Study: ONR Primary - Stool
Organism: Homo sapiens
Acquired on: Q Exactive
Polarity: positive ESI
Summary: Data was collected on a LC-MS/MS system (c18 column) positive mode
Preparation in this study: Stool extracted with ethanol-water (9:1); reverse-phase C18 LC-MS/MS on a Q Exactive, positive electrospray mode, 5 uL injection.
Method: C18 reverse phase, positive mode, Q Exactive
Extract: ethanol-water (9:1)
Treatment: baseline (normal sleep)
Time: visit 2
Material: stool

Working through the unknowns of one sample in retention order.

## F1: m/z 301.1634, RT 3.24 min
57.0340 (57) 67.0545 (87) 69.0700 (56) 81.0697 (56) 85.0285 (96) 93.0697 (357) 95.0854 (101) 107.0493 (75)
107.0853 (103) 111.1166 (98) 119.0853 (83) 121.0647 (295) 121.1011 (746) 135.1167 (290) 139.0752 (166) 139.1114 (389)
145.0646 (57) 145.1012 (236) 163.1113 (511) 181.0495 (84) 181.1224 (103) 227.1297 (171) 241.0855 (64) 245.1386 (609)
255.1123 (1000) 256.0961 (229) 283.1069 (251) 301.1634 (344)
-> Ion formula C15H25O6+; adduct and structure open. Estimated probability 0.99.
Peaks:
- m/z 57.0340 C3H5O+
- m/z 67.0545 C5H7+
- m/z 69.0700 C5H9+
- m/z 81.0697 C6H9+
- m/z 85.0285 C4H5O2+
- m/z 93.0697 C7H9+
- m/z 95.0854 C7H11+
- m/z 107.0493 C7H7O+
- m/z 107.0853 C8H11+
- m/z 111.1166 C8H15+
- m/z 119.0853 C9H11+
- m/z 121.0647 C8H9O+
- m/z 121.1011 C9H13+
- m/z 135.1167 C10H15+
- m/z 139.0752 C8H11O2+
- m/z 139.1114 C9H15O+
- m/z 145.0646 C10H9O+
- m/z 145.1012 C11H13+
- m/z 163.1113 C11H15O+
- m/z 181.1224 C11H17O2+
- m/z 245.1386 C12H21O5+ (loss of C3H4O)
- m/z 301.1634 C15H25O6+ precursor

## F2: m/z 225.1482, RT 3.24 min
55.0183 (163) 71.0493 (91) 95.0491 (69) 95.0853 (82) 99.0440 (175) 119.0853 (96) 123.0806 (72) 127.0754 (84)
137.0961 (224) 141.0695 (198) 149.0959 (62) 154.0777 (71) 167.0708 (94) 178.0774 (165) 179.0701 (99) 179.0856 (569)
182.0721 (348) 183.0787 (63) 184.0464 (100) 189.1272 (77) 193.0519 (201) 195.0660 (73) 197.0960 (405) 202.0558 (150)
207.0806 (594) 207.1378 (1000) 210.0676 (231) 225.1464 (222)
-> Ion formula C13H21O3+; adduct and structure open.

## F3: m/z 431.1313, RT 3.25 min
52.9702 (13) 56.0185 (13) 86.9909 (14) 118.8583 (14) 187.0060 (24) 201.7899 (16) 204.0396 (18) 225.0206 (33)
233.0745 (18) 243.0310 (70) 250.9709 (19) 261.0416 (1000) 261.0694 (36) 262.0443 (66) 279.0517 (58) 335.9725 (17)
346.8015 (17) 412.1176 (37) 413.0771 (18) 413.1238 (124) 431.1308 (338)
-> Ion formula probably C22H23O9+. A better scan would help confirm this.

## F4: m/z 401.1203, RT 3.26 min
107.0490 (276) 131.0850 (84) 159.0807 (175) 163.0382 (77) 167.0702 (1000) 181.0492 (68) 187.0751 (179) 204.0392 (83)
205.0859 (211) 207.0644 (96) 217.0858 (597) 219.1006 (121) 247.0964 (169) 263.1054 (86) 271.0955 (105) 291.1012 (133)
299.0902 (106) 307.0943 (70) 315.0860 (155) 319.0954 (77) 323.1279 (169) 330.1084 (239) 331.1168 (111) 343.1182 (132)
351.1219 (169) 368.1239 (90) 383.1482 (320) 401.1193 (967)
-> Reads as metal adduct ion. Estimated probability 0.50.

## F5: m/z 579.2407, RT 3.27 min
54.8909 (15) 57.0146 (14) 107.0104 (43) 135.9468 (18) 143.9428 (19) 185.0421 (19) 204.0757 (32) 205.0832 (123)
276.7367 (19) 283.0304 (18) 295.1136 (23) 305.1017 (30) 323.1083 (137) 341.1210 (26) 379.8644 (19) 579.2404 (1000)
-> Ion C27H40NaO12+, likely [M+Na]+ of C27H40O12; structure open.

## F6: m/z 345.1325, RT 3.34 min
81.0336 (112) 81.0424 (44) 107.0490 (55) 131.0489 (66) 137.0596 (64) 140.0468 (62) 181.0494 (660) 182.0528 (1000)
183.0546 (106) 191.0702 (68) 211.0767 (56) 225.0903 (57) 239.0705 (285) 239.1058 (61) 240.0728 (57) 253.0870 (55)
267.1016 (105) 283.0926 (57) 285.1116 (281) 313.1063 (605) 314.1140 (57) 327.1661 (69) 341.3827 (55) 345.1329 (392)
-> Ion formula probably C19H21O6+. A better scan would help confirm this. Estimated probability 0.81.
Peaks:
- m/z 81.0336 C5H5O+
- m/z 107.0490 C7H7O+
- m/z 131.0489 C9H7O+
- m/z 137.0596 C8H9O2+
- m/z 181.0494 C9H9O4+
- m/z 191.0702 C11H11O3+
- m/z 225.0903 C15H13O2+
- m/z 239.0705 C15H11O3+
- m/z 239.1058 C16H15O2+
- m/z 267.1016 C17H15O3+ (loss of C2H6O3)
- m/z 285.1116 C17H17O4+ (loss of C2H4O2)
- m/z 313.1063 C18H17O5+ (loss of CH4O)
- m/z 345.1329 C19H21O6+ precursor

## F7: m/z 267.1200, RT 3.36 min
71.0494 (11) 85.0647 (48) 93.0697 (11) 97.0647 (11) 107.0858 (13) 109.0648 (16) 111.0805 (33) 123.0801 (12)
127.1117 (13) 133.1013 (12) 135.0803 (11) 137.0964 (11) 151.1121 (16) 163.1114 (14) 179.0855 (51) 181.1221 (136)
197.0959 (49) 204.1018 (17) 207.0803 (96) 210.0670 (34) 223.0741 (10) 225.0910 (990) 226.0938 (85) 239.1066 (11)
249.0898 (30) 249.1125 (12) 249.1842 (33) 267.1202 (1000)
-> Ion formula probably C12H20NaO5+. A better scan would help confirm this.

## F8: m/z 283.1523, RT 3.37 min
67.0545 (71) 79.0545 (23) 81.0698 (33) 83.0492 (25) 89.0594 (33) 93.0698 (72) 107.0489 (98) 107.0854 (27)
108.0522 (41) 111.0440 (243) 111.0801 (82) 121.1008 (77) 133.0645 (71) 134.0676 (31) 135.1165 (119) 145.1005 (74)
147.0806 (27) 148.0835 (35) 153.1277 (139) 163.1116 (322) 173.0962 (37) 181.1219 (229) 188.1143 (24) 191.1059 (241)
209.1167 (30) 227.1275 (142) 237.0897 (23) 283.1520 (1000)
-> Mass differences fit C6H10O5 to 121.1008. Small ions: 163.1116 C11H15O+, 153.1277 C10H17O+, 145.1005 C11H13+, 135.1165 C10H15+, 121.1008 C9H13+, 111.0801 C7H11O+, 111.0440 C6H7O2+, 107.0854 C8H11+, 107.0489 C7H7O+, 93.0698 C7H9+, 89.0594 C4H9O2+, 83.0492 C5H7O+, 81.0698 C6H9+, 79.0545 C6H7+, 67.0545 C5H7+.

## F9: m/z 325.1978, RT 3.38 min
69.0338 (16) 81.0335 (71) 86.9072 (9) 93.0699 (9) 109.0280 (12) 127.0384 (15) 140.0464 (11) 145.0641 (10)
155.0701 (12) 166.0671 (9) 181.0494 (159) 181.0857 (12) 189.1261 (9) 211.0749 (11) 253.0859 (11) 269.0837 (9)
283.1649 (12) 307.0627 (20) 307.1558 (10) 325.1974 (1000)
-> Small ions: 109.0280 C6H5O2+, 93.0699 C7H9+, 81.0335 C5H5O+, 69.0338 C4H5O+.

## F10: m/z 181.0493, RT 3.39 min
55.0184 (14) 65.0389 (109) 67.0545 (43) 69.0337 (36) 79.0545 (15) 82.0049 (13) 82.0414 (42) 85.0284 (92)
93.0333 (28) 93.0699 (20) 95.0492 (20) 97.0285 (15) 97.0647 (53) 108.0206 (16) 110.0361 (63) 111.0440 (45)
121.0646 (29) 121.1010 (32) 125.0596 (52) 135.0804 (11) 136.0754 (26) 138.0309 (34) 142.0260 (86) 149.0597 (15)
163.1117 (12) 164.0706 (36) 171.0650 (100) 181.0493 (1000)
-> [M+H-H2O]+ of C9H10O5; best candidate, uncertain: Syringic acid, COc1cc(C(=O)O)cc(OC)c1O. Estimated probability 0.55.
Ranked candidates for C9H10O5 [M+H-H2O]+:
- Syringic acid, COc1cc(C(=O)O)cc(OC)c1O: 55%
- 3-Hydroxy-4,5-dimethoxybenzoic acid, COc1cc(C(=O)O)cc(O)c1OC: 5%
- not listed: 40%
Peaks:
- m/z 55.0184 C3H3O+
- m/z 65.0389 C5H5+
- m/z 67.0545 C5H7+
- m/z 69.0337 C4H5O+
- m/z 79.0545 C6H7+
- m/z 82.0049 C4H2O2+•
- m/z 85.0284 C4H5O2+ (loss of C5H4O2)
- m/z 93.0333 C6H5O+ (loss of C3H4O3)
- m/z 93.0699 C7H9+ (loss of C2O4)
- m/z 95.0492 C6H7O+ (loss of C3H2O3)
- m/z 97.0285 C5H5O2+ (loss of C4H4O2)
- m/z 97.0647 C6H9O+ (loss of C3O3)
- m/z 108.0206 C6H4O2+•
- m/z 110.0361 C6H6O2+•
- m/z 111.0440 C6H7O2+ (loss of C3H2O2)
- m/z 125.0596 C7H9O2+ (loss of C2O2)
- m/z 138.0309 C7H6O3+•
- m/z 142.0260 C6H6O4+•
- m/z 181.0493 C9H9O4+ precursor

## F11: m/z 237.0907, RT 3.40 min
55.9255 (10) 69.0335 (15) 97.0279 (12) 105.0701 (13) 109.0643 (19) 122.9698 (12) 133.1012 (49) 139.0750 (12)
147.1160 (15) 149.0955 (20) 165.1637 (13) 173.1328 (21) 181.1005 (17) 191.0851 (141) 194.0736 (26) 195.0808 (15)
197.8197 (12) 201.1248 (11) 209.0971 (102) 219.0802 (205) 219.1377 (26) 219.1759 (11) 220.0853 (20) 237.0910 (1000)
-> Ion C16H13O2+, likely [M+H]+ of C16H12O2; structure open. Estimated probability 0.86.
Ranked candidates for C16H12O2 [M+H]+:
- 3,4-diphenyl-5H-furan-2-one, O=C1OCC(c2ccccc2)=C1c1ccccc1: 44%
- 9-methyl-8,9-dihydrophenaleno[1,2-b]furan-7-one, CC1CC2=C(O1)c1cccc3cccc(c13)C2=O: 6%
- 5-(4-phenylphenyl)-3H-furan-2-one, O=C1CC=C(c2ccc(-c3ccccc3)cc2)O1: 4%
- not listed: 46%
Peaks:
- m/z 69.0335 C4H5O+
- m/z 97.0279 C5H5O2+
- m/z 105.0701 C8H9+
- m/z 181.1005 C14H13+ (loss of C2O2)
- m/z 191.0851 C15H11+ (loss of CH2O2)
- m/z 195.0808 C14H11O+ (loss of C2H2O)
- m/z 219.0802 C16H11O+ (loss of H2O)
- m/z 237.0910 C16H13O2+ precursor

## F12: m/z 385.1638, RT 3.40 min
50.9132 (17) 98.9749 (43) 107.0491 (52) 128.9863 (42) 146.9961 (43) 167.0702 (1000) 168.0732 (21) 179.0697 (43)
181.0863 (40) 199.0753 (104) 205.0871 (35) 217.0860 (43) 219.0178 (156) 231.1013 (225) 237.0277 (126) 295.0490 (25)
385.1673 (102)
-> Ion formula probably C22H25O6+. Estimated probability 0.51.
Peaks:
- m/z 107.0491 C7H7O+
- m/z 167.0702 C9H11O3+
- m/z 179.0697 C10H11O3+
- m/z 199.0753 C13H11O2+
- m/z 217.0860 C13H13O3+
- m/z 231.1013 C14H15O3+
- m/z 385.1673 C22H25O6+ precursor

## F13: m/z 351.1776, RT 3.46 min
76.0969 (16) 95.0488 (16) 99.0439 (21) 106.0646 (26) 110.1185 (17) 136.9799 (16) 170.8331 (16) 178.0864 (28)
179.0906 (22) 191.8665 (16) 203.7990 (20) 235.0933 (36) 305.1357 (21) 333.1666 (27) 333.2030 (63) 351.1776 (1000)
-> Ion formula probably C17H28NaO6+. A better scan would help confirm this.

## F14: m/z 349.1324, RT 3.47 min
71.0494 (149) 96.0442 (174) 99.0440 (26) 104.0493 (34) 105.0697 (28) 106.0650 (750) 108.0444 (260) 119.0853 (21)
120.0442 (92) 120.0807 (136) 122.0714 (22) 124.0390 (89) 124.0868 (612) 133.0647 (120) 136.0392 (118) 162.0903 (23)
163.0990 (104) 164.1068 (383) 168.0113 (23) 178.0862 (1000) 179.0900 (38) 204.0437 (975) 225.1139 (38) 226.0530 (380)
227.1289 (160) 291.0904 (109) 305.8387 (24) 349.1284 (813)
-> Formula candidates: C16H21N4O3S+ (score 0.80, explains 98%). Top candidate: [M+H]+ of C16H20N4O3S. Assuming C16H21N4O3S+: fragments: 291.0904 C13H15N4O2S+, 227.1289 C13H15N4+, 226.0530 C10H12NO3S+, 178.0862 C10H12NO2+, 164.1068 C10H14NO+, 136.0392 C7H6NO2+, 133.0647 C9H9O+, 124.0868 C6H10N3+, 124.0390 C6H6NO2+, 120.0807 C8H10N+, 120.0442 C7H6NO+, 108.0444 C6H6NO+, 106.0650 C7H8N+, 96.0442 C5H6NO+, 71.0494 C4H7O+.

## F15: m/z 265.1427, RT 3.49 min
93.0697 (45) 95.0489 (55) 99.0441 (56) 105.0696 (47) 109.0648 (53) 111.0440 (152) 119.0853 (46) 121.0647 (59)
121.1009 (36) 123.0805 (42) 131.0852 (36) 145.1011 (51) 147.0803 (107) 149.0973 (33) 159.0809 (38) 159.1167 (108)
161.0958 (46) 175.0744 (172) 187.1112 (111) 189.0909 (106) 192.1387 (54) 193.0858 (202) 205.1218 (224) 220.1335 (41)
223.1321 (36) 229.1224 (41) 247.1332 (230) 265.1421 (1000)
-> Ion formula C15H21O4+; adduct and structure open. A better scan would help confirm this. Estimated probability 0.96.
Peaks:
- m/z 93.0697 C7H9+
- m/z 95.0489 C6H7O+
- m/z 99.0441 C5H7O2+
- m/z 105.0696 C8H9+
- m/z 109.0648 C7H9O+
- m/z 111.0440 C6H7O2+
- m/z 119.0853 C9H11+
- m/z 121.0647 C8H9O+
- m/z 121.1009 C9H13+
- m/z 123.0805 C8H11O+
- m/z 131.0852 C10H11+
- m/z 145.1011 C11H13+
- m/z 147.0803 C10H11O+
- m/z 159.0809 C11H11O+
- m/z 159.1167 C12H15+
- m/z 161.0958 C11H13O+
- m/z 175.0744 C11H11O2+ (loss of C4H10O2)
- m/z 187.1112 C13H15O+ (loss of C2H6O3)
- m/z 189.0909 C12H13O2+ (loss of C3H8O2)
- m/z 193.0858 C11H13O3+ (loss of C4H8O)
- m/z 205.1218 C13H17O2+ (loss of C2H4O2)
- m/z 223.1321 C13H19O3+ (loss of C2H2O)
- m/z 229.1224 C15H17O2+ (loss of 2 H2O)
- m/z 247.1332 C15H19O3+ (loss of H2O)
- m/z 265.1421 C15H21O4+ precursor

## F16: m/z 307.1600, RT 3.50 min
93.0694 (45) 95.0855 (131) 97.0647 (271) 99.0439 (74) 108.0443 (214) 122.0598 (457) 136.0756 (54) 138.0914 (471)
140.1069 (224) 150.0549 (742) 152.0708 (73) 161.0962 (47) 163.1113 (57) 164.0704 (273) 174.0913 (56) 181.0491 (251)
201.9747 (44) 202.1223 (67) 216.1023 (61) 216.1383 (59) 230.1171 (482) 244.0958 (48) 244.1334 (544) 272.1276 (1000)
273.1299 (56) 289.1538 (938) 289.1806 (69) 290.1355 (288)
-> Small ions: 140.1069 C8H14NO+, 138.0914 C8H12NO+, 136.0756 C8H10NO+, 122.0598 C7H8NO+, 108.0443 C6H6NO+, 99.0439 C5H7O2+, 97.0647 C6H9O+, 95.0855 C7H11+.

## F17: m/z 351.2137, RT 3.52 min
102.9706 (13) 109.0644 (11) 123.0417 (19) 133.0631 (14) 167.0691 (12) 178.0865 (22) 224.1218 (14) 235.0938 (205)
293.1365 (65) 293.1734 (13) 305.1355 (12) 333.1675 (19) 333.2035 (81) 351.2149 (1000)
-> Ion C18H32NaO5+, likely [M+Na]+ of C18H32O5; structure open. Estimated probability 0.71.
Peaks:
- m/z 109.0644 C7H9O+
- m/z 123.0417 C5H8NaO2+
- m/z 133.0631 C7H10NaO+
- m/z 235.0938 C11H16NaO4+
- m/z 293.1365 C14H22NaO5+ (loss of C4H10)
- m/z 333.2035 C18H30NaO4+ (loss of H2O)
- m/z 351.2149 C18H32NaO5+ precursor

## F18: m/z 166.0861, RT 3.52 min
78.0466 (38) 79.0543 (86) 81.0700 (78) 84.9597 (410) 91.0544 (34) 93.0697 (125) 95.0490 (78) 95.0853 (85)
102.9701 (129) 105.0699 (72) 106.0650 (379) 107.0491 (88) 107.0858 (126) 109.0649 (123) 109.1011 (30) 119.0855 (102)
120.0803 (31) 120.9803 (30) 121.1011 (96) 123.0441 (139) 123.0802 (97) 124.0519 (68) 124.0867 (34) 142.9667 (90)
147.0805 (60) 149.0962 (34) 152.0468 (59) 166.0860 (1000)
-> Ion formula C9H12NO2+; adduct and structure open. Estimated probability 0.98.
Ranked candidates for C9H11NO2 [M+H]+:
- 3-(4-Aminophenyl)propionic acid, Nc1ccc(CCC(=O)O)cc1: 13%
- not listed: 87%
Peaks:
- m/z 79.0543 C6H7+ (loss of C3H5NO2)
- m/z 81.0700 C6H9+ (loss of C3H3NO2)
- m/z 91.0544 C7H7+ (loss of C2H5NO2)
- m/z 93.0697 C7H9+ (loss of C2H3NO2)
- m/z 95.0490 C6H7O+ (loss of C3H5NO)
- m/z 95.0853 C7H11+ (loss of C2HNO2)
- m/z 105.0699 C8H9+ (loss of CH3NO2)
- m/z 106.0650 C7H8N+ (loss of C2H4O2)
- m/z 107.0491 C7H7O+ (loss of C2H5NO)
- m/z 107.0858 C8H11+ (loss of CHNO2)
- m/z 109.0649 C7H9O+ (loss of C2H3NO)
- m/z 120.0803 C8H10N+ (loss of CH2O2)
- m/z 123.0441 C7H7O2+ (loss of C2H5N)
- m/z 123.0802 C8H11O+ (loss of HNCO)
- m/z 124.0519 C7H8O2+•
- m/z 166.0860 C9H12NO2+ precursor

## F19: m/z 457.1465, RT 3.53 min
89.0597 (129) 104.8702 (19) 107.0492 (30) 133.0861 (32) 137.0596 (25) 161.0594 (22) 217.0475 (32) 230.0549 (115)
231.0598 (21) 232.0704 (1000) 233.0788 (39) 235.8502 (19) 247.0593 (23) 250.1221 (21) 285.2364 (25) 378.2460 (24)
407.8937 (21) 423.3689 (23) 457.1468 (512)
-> Ion C22H26NaO9+, likely [M+Na]+ of C22H26O9; structure open. Estimated probability 0.89.
Ranked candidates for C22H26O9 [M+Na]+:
- COc1cc(C(=O)C(CO)Oc2c(OC)cc(C=CCO)cc2OC)cc(OC)c1O (in silico): 12%
- COc1cc(C(O)C(CO)Oc2c(OC)cc(C=CCO)cc2OC)cc2c1OCO2 (in silico): 5%
- not listed: 83%
Peaks:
- m/z 89.0597 C4H9O2+
- m/z 230.0549 C11H11NaO4+•
- m/z 232.0704 C11H13NaO4+•
- m/z 457.1468 C22H26NaO9+ precursor
